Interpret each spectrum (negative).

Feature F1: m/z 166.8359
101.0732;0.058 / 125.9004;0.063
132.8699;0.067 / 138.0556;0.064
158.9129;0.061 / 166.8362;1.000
Likely inorganic or metal-containing ion. Estimated probability 0.65. Observed at 44 s. Collision energy 30.

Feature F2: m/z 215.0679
63.9101;0.128 / 115.0210;0.132
141.0671;0.570 (C6H9N2O2- loss of C2H2O3) / 153.0680;0.277 (C7H9N2O2- loss of CH2O3)
177.9048;0.212 / 185.0574;1.000 (C7H9N2O4- loss of CH2O)
215.0672;0.151 (C8H11N2O5- precursor)
Ion C8H11N2O5-, likely [M-H]- of C8H12N2O5; structure open. Estimated probability 0.83. Observed at 44 s. Collision energy 30.
Candidates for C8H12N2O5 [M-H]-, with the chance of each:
  O=C1CCC(C(=O)NC(CO)C(=O)O)N1 (20%)
  not listed (80%)

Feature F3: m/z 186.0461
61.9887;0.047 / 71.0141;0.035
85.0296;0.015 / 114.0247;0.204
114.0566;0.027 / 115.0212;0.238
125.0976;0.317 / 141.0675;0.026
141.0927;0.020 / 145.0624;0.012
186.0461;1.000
No confident formula. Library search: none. Observed at 45 s. Collision energy 30.

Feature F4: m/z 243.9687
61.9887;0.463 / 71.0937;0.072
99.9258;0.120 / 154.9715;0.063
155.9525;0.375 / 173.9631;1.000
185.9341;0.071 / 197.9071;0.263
Likely inorganic or metal-containing ion. Estimated probability 0.80. Observed at 45 s. Collision energy 30.

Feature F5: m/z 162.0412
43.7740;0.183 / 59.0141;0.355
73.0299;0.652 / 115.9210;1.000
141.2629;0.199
Composition C5H8NO5-; not identified further. Some main peaks are unassigned, so the spectrum may be mixed. Observed at 45 s. Collision energy 30.

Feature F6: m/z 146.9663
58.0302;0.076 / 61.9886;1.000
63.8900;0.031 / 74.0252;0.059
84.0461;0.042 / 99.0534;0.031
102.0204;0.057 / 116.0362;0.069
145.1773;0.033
No confident formula. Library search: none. Observed at 45 s. Collision energy 30.

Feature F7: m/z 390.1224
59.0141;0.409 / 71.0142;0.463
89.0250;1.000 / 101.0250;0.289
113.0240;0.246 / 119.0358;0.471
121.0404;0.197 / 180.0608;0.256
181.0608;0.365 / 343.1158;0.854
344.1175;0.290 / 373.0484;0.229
No confident formula. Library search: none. Observed at 48 s. Collision energy 30.

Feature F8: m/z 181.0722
59.0142;0.562 (C2H3O2-) / 71.0140;0.672 (C3H3O2-)
89.0248;0.944 (C3H5O3- loss of C3H8O3) / 101.0249;1.000 (C4H5O3- loss of C2H8O3)
[M-H]- of C6H14O6; a weak lead is Mannitol, OCC(O)C(O)C(O)C(O)CO or something close to it. Likely class: Organooxygen compounds. Estimated probability 0.64. Observed at 49 s. Collision energy 30.
Candidates, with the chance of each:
  Mannitol, OCC(O)C(O)C(O)C(O)CO as [M-H]- (49%)
  hexane-1,1,2,4,5,6-hexol, OCC(O)C(O)CC(O)C(O)O as [M-H]- (8%)
  hexane-1,2,3,4,4,5-hexol, CC(O)C(O)(O)C(O)C(O)CO as [M-H]- (7%)
  Erythritol, OCC(O)C(O)CO as [M+CH3COO]- (4%)
  not listed (32%)

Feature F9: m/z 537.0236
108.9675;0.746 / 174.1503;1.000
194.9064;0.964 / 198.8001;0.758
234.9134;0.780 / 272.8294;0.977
Likely inorganic or metal-containing ion. Estimated probability 0.65. Observed at 49 s. Collision energy 30.

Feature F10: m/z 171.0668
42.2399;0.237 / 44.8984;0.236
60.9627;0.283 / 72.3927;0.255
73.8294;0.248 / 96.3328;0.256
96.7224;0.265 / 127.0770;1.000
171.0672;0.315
Composition C8H11O4-; not identified further. A better scan would help confirm this. Some main peaks are unassigned, so the spectrum may be mixed. Observed at 49 s. Collision energy 30.

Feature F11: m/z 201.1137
90.0191;0.109 / 111.0092;0.255
139.1129;1.000 (C9H15O- loss of CH2O3) / 183.1028;0.625 (C10H15O3- loss of H2O)
201.1136;0.920 (C10H17O4- precursor)
Tentatively Sebacic acid, O=C(O)CCCCCCCCC(=O)O (C10H18O4, [M-H]-). Estimated probability 0.51. Observed at 67 s. Collision energy 30.
Candidates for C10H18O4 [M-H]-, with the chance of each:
  Sebacic acid, O=C(O)CCCCCCCCC(=O)O (51%)
  not listed (49%)

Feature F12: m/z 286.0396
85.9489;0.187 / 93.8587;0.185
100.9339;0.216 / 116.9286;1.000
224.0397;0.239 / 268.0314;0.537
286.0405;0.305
Likely inorganic or metal-containing ion. Estimated probability 0.65. Observed at 68 s. Collision energy 30.

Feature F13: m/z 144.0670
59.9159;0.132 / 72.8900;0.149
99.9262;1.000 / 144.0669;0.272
Composition C6H10NO3-; not identified further. Some main peaks are unassigned, so the spectrum may be mixed. The spectrum may be mixed. Observed at 68 s. Collision energy 30.

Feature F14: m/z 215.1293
63.9122;0.455 / 197.1197;0.787 (C11H17O3- loss of H2O)
215.1297;1.000 (C11H19O4- precursor)
Ion C11H19O4-, likely [M-H]- of C11H20O4; structure open. A better scan would help confirm this. Estimated probability 0.91. Observed at 73 s. Collision energy 30.
Candidates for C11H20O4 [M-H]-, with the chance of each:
  Undecanedioic acid, O=C(O)CCCCCCCCCC(=O)O (44%)
  not listed (56%)

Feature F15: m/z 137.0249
93.0348;0.784 (C6H5O- loss of CO2) / 130.9653;0.103
137.0248;1.000 (C7H5O3- precursor)
Ion C7H5O3-, likely [M-H]- of C7H6O3; structure open. A better scan would help confirm this. Estimated probability 0.88. Observed at 101 s. Collision energy 30.
Candidates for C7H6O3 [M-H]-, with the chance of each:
  Salicylic acid, O=C(O)c1ccccc1O (33%)
  4-Hydroxybenzoic acid, O=C(O)c1ccc(O)cc1 (4%)
  not listed (63%)

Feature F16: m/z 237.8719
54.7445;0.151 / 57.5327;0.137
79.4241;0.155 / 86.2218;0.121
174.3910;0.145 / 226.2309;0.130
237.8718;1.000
Likely inorganic or metal-containing ion. A better scan would help confirm this. Estimated probability 0.78. Observed at 109 s. Collision energy 30.

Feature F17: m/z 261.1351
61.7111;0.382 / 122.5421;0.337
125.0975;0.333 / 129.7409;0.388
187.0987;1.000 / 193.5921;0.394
Composition C12H21O6-; not identified further. Some main peaks are unassigned, so the spectrum may be mixed. Observed at 116 s. Collision energy 30.

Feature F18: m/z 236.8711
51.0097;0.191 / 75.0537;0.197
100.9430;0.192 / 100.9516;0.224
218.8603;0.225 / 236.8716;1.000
Likely inorganic or metal-containing ion. Estimated probability 0.65. Observed at 124 s. Collision energy 30.

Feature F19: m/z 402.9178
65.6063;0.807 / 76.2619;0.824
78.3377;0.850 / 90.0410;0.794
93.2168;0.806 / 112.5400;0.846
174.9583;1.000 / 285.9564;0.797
Likely inorganic or metal-containing ion. A better scan would help confirm this. Estimated probability 0.78. Observed at 125 s. Collision energy 30.

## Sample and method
Species: Chryseobacterium timonianum
Mass spectrometer: Thermo Orbitrap Exploris 120
Group: psychrophile
Strain: isolate C5
Treatment: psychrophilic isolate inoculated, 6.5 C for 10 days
Material: sterilized milk culture
Method: negative ion mode
Run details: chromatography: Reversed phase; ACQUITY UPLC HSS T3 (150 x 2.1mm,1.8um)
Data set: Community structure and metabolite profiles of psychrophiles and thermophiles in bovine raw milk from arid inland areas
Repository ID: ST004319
